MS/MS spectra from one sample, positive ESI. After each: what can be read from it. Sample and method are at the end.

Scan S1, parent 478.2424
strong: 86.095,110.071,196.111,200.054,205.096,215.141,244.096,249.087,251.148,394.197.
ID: No annotation. Eluted at 1.4 min.

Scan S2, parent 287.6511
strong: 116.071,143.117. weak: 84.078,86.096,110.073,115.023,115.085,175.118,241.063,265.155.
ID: Small ions: 86.096 C5H12N+. Eluted at 1.7 min.

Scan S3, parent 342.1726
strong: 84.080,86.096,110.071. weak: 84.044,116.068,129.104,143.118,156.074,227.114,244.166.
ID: Small ions: 110.071 C5H8N3+, 86.096 C5H12N+, 84.080 C5H10N+, 84.044 C4H6NO+. Eluted at 1.7 min.

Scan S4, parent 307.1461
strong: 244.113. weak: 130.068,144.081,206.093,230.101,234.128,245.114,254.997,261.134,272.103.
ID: Ion formula probably C19H19N2O2+. This scan alone may not settle the call. Much of the strong signal is not assigned to this ion. Eluted at 3.0 min.

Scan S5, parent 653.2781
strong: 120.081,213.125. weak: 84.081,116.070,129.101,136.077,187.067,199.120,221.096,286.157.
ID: Small ions: 120.081 C8H10N+, 116.070 C5H10NO2+, 84.081 C5H10N+. Eluted at 3.1 min.

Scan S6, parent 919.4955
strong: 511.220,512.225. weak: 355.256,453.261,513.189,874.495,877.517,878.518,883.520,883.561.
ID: Neutral losses: HCl to 883.520. Eluted at 4.9 min.

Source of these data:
Species: Bacteroides caccae
Instrument: maXis
Preparation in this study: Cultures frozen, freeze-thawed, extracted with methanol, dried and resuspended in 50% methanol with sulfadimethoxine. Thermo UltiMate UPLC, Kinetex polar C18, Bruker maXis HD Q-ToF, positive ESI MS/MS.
Material: bacterial culture
Extract: methanol
Medium: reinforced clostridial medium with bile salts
Time: 72 h anaerobic incubation
Method: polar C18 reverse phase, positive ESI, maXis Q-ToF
Strain: Bacteroides caccae CL03T12C61
Data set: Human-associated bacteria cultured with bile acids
